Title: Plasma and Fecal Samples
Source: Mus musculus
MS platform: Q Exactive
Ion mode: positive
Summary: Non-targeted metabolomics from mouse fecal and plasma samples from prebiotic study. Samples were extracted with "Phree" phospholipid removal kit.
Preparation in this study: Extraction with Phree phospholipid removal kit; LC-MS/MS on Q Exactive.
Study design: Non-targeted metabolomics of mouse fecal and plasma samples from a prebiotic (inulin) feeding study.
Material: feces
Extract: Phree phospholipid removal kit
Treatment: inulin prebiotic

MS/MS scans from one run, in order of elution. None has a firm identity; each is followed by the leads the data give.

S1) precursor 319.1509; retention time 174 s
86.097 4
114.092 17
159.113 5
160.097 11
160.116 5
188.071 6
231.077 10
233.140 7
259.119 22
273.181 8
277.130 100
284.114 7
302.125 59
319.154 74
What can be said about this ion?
Tentative composition C14H19N6O3+.
Peaks: 319.154: precursor | 302.125: C14H16N5O3+ loss of NH3 | 284.114: C14H14N5O2+ loss of H2O + NH3 | 277.130: C13H17N4O3+ loss of CH2N2 | 259.119: C13H15N4O2+ loss of CH4N2O | 233.140: C12H17N4O+ loss of C2H2N2O2 | 231.077: C12H11N2O3+ loss of C2H8N4 | 188.071: C11H10NO2+ | 160.097: C7H14NO3+ | 159.113: C7H15N2O2+ | 114.092: C6H12NO+ | 86.097: C5H12N+

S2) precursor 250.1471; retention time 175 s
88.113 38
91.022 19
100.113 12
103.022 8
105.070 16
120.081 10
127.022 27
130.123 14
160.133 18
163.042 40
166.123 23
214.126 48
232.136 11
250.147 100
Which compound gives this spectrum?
Losses from the precursor: H2O to 232.136, 2 H2O to 214.126. Tentative formulas, best first: C11H24NO3S+ 0.89. The first would be C11H23NO3S as [M+H]+. If C11H24NO3S+: assigned ions: 214.126 C11H20NOS+, 166.123 C10H16NO+, 163.042 C6H11O3S+, 160.133 C8H18NO2+, 130.123 C7H16NO+, 127.022 C6H7OS+, 120.081 C8H10N+, 105.070 C8H9+, 103.022 C4H7OS+, 100.113 C6H14N+, 91.022 C3H7OS+, 88.113 C5H14N+. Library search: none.

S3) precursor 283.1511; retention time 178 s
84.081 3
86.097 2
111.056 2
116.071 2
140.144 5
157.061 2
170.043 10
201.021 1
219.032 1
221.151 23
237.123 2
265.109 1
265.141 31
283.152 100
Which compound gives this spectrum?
Losses from the precursor: H2O to 265.141. Low-mass fragments fit 116.071 C5H10NO2+, 86.097 C5H12N+, 84.081 C5H10N+. Formula: undetermined. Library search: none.

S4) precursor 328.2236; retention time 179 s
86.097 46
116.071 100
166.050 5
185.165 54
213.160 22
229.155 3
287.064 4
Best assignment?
Tentatively Leu-Val-Pro, CC(C)CC(N)C(=O)NC(C(=O)N1CCCC1C(=O)O)C(C)C or a related isomer (C16H29N3O4, [M+H]+). Likely class: Carboxylic acids and derivatives.
Possible structures for C16H29N3O4 [M+H]+ (probability): Ile-Val-Pro, CCC(C)C(N)C(=O)NC(C(=O)N1CCCC1C(=O)O)C(C)C (10%) | Val-Ile-Pro, CCC(C)C(NC(=O)C(N)C(C)C)C(=O)N1CCCC1C(=O)O (8%) | Leu-Val-Pro, CC(C)CC(N)C(=O)NC(C(=O)N1CCCC1C(=O)O)C(C)C (6%) | Val-Leu-Pro, CC(C)CC(NC(=O)C(N)C(C)C)C(=O)N1CCCC1C(=O)O (4%) | something else (72%)
Peaks: 213.160: C11H21N2O2+ | 185.165: C10H21N2O+ | 166.050: C8H8NO3+ | 116.071: C5H10NO2+ | 86.097: C5H12N+

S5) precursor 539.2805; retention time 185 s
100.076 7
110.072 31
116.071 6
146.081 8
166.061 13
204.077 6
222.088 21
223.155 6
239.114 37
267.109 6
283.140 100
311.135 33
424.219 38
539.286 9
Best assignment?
Low-mass fragments fit 146.081 C6H12NO3+, 116.071 C5H10NO2+, 100.076 C5H10NO+. Formula: undetermined. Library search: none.

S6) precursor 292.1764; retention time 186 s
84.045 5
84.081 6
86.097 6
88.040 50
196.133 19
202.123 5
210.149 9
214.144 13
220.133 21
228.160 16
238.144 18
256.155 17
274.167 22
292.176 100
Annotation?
Losses from the precursor: H2O to 274.167, 2 H2O to 256.155, 3 H2O to 238.144, CH2O2 + H2O to 228.160. Low-mass fragments fit 88.040 C3H6NO2+, 86.097 C5H12N+, 84.081 C5H10N+, 84.045 C4H6NO+. Formula: undetermined. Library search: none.

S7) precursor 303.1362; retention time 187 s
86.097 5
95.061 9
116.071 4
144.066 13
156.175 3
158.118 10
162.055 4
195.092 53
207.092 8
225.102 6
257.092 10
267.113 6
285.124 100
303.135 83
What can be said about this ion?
Low-mass fragments fit 144.066 C6H10NO3+, 95.061 C5H7N2+. Formula: undetermined. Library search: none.

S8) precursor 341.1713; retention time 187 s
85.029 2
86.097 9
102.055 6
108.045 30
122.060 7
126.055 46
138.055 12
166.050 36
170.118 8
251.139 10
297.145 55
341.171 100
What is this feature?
Likely metal adduct ion.

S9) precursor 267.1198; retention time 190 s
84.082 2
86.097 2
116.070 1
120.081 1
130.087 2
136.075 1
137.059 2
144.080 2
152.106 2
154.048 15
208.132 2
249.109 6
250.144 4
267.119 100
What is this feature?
Losses from the precursor: H2O to 249.109. Low-mass fragments fit 144.080 C10H10N+, 130.087 C6H12NO2+, 120.081 C8H10N+, 116.070 C5H10NO2+. Formula: undetermined. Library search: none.

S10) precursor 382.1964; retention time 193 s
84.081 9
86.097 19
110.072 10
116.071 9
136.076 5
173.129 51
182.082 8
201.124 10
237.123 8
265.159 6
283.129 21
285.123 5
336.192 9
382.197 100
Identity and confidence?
Likely formula C18H27N3O6 ([M+H]+, ion C18H28N3O6+). A better scan would help confirm this.
Possible structures for C18H27N3O6 [M+H]+ (probability): Ser-Ile-Tyr, CCC(C)C(NC(=O)C(N)CO)C(=O)NC(Cc1ccc(O)cc1)C(=O)O (10%) | Ser-Leu-Tyr, CC(C)CC(NC(=O)C(N)CO)C(=O)NC(Cc1ccc(O)cc1)C(=O)O (9%) | Ile-Ser-Tyr, CCC(C)C(N)C(=O)NC(CO)C(=O)NC(Cc1ccc(O)cc1)C(=O)O (9%) | Leu-Ser-Tyr, CC(C)CC(N)C(=O)NC(CO)C(=O)NC(Cc1ccc(O)cc1)C(=O)O (4%) | Thr-Val-Tyr, CC(C)C(NC(=O)C(N)C(C)O)C(=O)NC(Cc1ccc(O)cc1)C(=O)O (3%) | something else (65%)
Peaks: 382.197: precursor | 336.192: C17H26N3O4+ loss of CH2O2 | 285.123: C16H17N2O3+ loss of C2H11NO3 | 283.129: C13H19N2O5+ loss of C5H9NO | 265.159: C17H19N3+• | 237.123: C12H17N2O3+ | 201.124: C9H17N2O3+ | 182.082: C9H12NO3+ | 173.129: C8H17N2O2+ | 136.076: C8H10NO+ | 116.071: C5H10NO2+ | 110.072: C5H8N3+ | 86.097: C5H12N+ | 84.081: C5H10N+

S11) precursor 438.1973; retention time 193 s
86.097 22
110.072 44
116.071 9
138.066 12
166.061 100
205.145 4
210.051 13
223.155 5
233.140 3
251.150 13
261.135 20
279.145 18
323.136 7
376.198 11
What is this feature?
Likely formula C19H27N5O7 ([M+H]+, ion C19H28N5O7+). Likely class: Carboxylic acids and derivatives.
Peaks: 376.198: C18H26N5O4+ loss of CH2O3 | 323.136: C14H19N4O5+ | 210.051: C8H8N3O4+ | 166.061: C7H8N3O2+ | 138.066: C6H8N3O+ | 116.071: C5H10NO2+ | 110.072: C5H8N3+ | 86.097: C5H12N+

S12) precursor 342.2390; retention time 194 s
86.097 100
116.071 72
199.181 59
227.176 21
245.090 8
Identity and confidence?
Tentatively Ile-Ile-Pro, CCC(C)C(N)C(=O)NC(C(=O)N1CCCC1C(=O)O)C(C)CC or a related isomer (C17H31N3O4, [M+H]+). Likely class: Carboxylic acids and derivatives.
Possible structures for C17H31N3O4 [M+H]+ (probability): Ile-Ile-Pro, CCC(C)C(N)C(=O)NC(C(=O)N1CCCC1C(=O)O)C(C)CC (25%) | Ile-Leu-Pro, CCC(C)C(N)C(=O)NC(CC(C)C)C(=O)N1CCCC1C(=O)O (8%) | Leu-Ile-Pro, CCC(C)C(NC(=O)C(N)CC(C)C)C(=O)N1CCCC1C(=O)O (5%) | Leu-Leu-Pro, CC(C)CC(N)C(=O)NC(CC(C)C)C(=O)N1CCCC1C(=O)O (5%) | something else (57%)
Peaks: 227.176: C12H23N2O2+ | 199.181: C11H23N2O+ | 116.071: C5H10NO2+ | 86.097: C5H12N+

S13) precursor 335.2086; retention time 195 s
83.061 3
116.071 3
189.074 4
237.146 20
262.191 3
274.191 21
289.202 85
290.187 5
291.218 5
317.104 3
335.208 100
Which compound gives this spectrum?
Tentative formulas, best first: C17H27N4O3+ 0.52. The first would be C17H26N4O3 as [M+H]+. If C17H27N4O3+: main product ions: 291.218 C16H27N4O+, 290.187 C16H24N3O2+, 289.202 C16H25N4O+, 274.191 C16H24N3O+. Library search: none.

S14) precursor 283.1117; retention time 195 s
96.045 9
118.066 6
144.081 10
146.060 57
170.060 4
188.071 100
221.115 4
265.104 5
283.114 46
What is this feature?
Tentative formulas, best first: C13H19N2O3S+ 0.86. The first would be C13H18N2O3S as [M+H]+. If C13H19N2O3S+: main product ions: 188.071 C11H10NO2+, 146.060 C9H8NO+, 144.081 C10H10N+, 118.066 C8H8N+, 96.045 C5H6NO+. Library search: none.

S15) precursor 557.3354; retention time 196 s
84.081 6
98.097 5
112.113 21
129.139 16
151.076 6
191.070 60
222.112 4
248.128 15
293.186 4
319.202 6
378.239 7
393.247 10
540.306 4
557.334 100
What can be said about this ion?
Tentative composition C30H45N4O6+.
Peaks: 557.334: precursor | 540.306: C30H42N3O6+ loss of NH3 | 393.247: C29H31N+• | 378.239: C20H32N3O4+ | 319.202: C18H27N2O3+ | 293.186: C16H25N2O3+ | 248.128: C14H18NO3+ | 222.112: C12H16NO3+ | 191.070: C11H11O3+ | 151.076: C9H11O2+ | 129.139: C7H17N2+ | 112.113: C7H14N+ | 98.097: C6H12N+ | 84.081: C5H10N+

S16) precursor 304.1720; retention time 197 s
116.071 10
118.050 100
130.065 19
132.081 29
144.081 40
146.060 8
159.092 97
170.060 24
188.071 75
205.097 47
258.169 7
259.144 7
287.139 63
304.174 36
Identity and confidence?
Low-mass fragments fit 144.081 C10H10N+, 132.081 C9H10N+, 130.065 C9H8N+. Possible markers: 130.065 (indole methylene). Formula: undetermined. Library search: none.

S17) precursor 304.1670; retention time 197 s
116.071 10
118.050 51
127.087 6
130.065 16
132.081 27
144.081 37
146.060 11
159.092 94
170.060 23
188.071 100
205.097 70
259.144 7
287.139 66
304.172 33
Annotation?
[M+H]+ of C16H21N3O3; probably Val-trp, CC(C)C(N)C(=O)NC(Cc1c[nH]c2ccccc12)C(=O)O or a near isomer. Likely class: Carboxylic acids and derivatives.
Possible structures for C16H21N3O3 [M+H]+ (probability): Val-trp, CC(C)C(N)C(=O)NC(Cc1c[nH]c2ccccc12)C(=O)O (25%) | tryptophylvaline, CC(C)C(NC(=O)C(N)Cc1c[nH]c2ccccc12)C(=O)O (9%) | something else (66%)
Peaks: 287.139: C16H19N2O3+ loss of NH3 | 259.144: C15H19N2O2+ loss of CH3NO | 205.097: C11H13N2O2+ loss of C5H9NO | 188.071: C11H10NO2+ | 170.060: C11H8NO+ | 159.092: C10H11N2+ | 146.060: C9H8NO+ | 144.081: C10H10N+ | 132.081: C9H10N+ | 130.065: C9H8N+ | 127.087: C6H11N2O+ | 118.050: C4H8NO3+ | 116.071: C5H10NO2+

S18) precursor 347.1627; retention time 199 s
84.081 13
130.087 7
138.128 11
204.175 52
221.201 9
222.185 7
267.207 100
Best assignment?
Losses from the precursor: SO3 to 267.207. Low-mass fragments fit 138.128 C9H16N+, 130.087 C6H12NO2+, 84.081 C5H10N+. Tentative formulas, best first: C15H27N2O5S+ 0.11. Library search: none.

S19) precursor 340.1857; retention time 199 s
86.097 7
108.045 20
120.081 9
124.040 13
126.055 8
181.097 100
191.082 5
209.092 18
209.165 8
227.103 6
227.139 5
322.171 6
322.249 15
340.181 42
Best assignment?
Likely formula C16H25N3O5 ([M+H]+, ion C16H26N3O5+). Likely class: Carboxylic acids and derivatives.
Peaks: 227.139: C11H19N2O3+ | 227.103: C10H15N2O4+ | 209.165: C12H21N2O+ | 209.092: C10H13N2O3+ | 191.082: C10H11N2O2+ | 181.097: C9H13N2O2+ | 126.055: C6H8NO2+ | 124.040: C6H6NO2+ | 120.081: C8H10N+ | 108.045: C6H6NO+ | 86.097: C5H12N+

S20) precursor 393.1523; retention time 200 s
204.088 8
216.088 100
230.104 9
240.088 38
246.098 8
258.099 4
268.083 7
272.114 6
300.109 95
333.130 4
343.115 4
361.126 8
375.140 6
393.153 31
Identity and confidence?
[M+H]+ of C16H20N6O6; best candidate, uncertain: COC(=O)NC(C(=O)OC)C(O)Cc1c(C)nc2n(C)c3nc[nH]c3c(=O)n12. Likely class: Carboxylic acids and derivatives.
Possible structures for C16H20N6O6 [M+H]+ (probability): COC(=O)NC(C(=O)OC)C(O)Cc1c(C)nc2n(C)c3nc[nH]c3c(=O)n12 (66%) | COC(=O)NC(CC(O)c1c(C)nc2n(C)c3nc[nH]c3c(=O)n12)C(=O)OC (in silico) (3%) | something else (31%)
Peaks: 393.153: precursor | 375.140: C16H19N6O5+ loss of H2O | 361.126: C15H17N6O5+ loss of CH4O | 333.130: C14H17N6O4+ loss of C2H4O2 | 300.109: C14H14N5O3+ loss of C2H7NO3

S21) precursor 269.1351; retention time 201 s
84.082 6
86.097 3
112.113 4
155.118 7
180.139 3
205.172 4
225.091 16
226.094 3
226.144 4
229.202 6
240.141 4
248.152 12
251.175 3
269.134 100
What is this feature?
Formula: undetermined. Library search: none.

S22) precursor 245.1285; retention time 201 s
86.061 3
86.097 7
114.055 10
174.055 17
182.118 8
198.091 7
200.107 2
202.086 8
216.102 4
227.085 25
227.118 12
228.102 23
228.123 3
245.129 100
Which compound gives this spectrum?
Tentative composition C14H17N2O2+.
Peaks: 245.129: precursor | 228.102: C14H14NO2+ loss of NH3 | 227.118: C14H15N2O+ loss of H2O | 216.102: C13H14NO2+ loss of CH3N | 202.086: C12H12NO2+ loss of C2H5N | 200.107: C13H14NO+ loss of CH3NO | 198.091: C13H12NO+ loss of CH5NO | 174.055: C10H8NO2+ loss of C4H9N | 114.055: C5H8NO2+ | 86.097: C5H12N+ | 86.061: C4H8NO+

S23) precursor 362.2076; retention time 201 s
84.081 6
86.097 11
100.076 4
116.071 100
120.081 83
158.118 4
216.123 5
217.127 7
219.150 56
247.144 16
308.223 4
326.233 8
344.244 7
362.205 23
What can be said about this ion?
Tentatively Phe-Val-Pro, CC(C)C(NC(=O)C(N)Cc1ccccc1)C(=O)N1CCCC1C(=O)O or a related isomer (C19H27N3O4, [M+H]+). Likely class: Carboxylic acids and derivatives.
Possible structures for C19H27N3O4 [M+H]+ (probability): Phe-Val-Pro, CC(C)C(NC(=O)C(N)Cc1ccccc1)C(=O)N1CCCC1C(=O)O (9%) | Val-Phe-Pro, CC(C)C(N)C(=O)NC(Cc1ccccc1)C(=O)N1CCCC1C(=O)O (7%) | something else (84%)
Peaks: 362.205: precursor | 247.144: C14H19N2O2+ | 219.150: C13H19N2O+ | 216.123: C10H18NO4+ | 120.081: C8H10N+ | 116.071: C5H10NO2+ | 100.076: C5H10NO+ | 86.097: C5H12N+ | 84.081: C5H10N+

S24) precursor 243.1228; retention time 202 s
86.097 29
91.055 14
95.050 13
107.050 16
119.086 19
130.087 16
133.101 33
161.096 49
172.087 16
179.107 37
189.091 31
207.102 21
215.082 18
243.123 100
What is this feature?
Losses from the precursor: 2 H2O to 207.102, 3 H2O to 189.091, CH2O2 + H2O to 179.107. Low-mass fragments fit 172.087 C10H10N3+, 133.101 C10H13+, 119.086 C9H11+, 107.050 C7H7O+, 95.050 C6H7O+, 91.055 C7H7+, 86.097 C5H12N+. Possible markers: 91.055 (benzyl or tropylium), 86.097 (leucine or isoleucine immonium). Formula: undetermined. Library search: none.

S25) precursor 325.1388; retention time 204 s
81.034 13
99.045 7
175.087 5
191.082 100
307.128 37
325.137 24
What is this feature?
Likely Quinoxalinedione + 2Methyl +, Cc1cc2[nH]c(=O)c(=O)n(CC(O)C(O)C(O)CO)c2cc1C (C15H20N2O6, [M+H]+). Likely class: Diazanaphthalenes.
Possible structures for C15H20N2O6 [M+H]+ (probability): Quinoxalinedione + 2Methyl +, Cc1cc2[nH]c(=O)c(=O)n(CC(O)C(O)C(O)CO)c2cc1C (84%) | something else (16%)
Peaks: 325.137: precursor | 307.128: C15H19N2O5+ loss of H2O | 191.082: C10H11N2O2+ | 175.087: C10H11N2O+ | 99.045: C5H7O2+ | 81.034: C5H5O+

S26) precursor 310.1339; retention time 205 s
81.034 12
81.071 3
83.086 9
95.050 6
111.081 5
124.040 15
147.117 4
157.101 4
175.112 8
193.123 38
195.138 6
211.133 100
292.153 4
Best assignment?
Low-mass fragments fit 124.040 C6H6NO2+, 111.081 C7H11O+, 95.050 C6H7O+, 83.086 C6H11+, 81.034 C5H5O+. Formula: undetermined. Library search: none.

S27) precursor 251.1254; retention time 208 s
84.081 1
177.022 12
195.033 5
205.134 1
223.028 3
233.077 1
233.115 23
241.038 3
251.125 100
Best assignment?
Likely formula C12H20O4 ([M+Na]+, ion C12H20NaO4+).

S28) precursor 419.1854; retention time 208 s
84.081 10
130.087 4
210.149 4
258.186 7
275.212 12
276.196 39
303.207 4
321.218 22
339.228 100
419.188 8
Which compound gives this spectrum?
Losses from the precursor: SO3 to 339.228. Tentative formulas, best first: C18H31N2O7S+ 0.66. The first would be C18H30N2O7S as [M+H]+. If C18H31N2O7S+: peaks explained: 339.228 C18H31N2O4+, 321.218 C18H29N2O3+, 276.196 C17H26NO2+, 275.212 C17H27N2O+, 258.186 C17H24NO+, 210.149 C12H20NO2+, 84.081 C5H10N+. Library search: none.

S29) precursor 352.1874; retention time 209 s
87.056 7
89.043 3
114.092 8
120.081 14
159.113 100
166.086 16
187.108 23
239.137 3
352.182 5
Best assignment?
Likely formula C17H25N3O5 ([M+H]+, ion C17H26N3O5+). Likely class: Polypeptides.
Possible structures for C17H25N3O5 [M+H]+ (probability): Ser-Val-Phe, CC(C)C(NC(=O)C(N)CO)C(=O)NC(Cc1ccccc1)C(=O)O (24%) | Val-Ser-Phe, CC(C)C(N)C(=O)NC(CO)C(=O)NC(Cc1ccccc1)C(=O)O (4%) | something else (72%)
Peaks: 187.108: C8H15N2O3+ | 166.086: C9H12NO2+ | 159.113: C7H15N2O2+ | 120.081: C8H10N+ | 114.092: C6H12NO+ | 87.056: C3H7N2O+
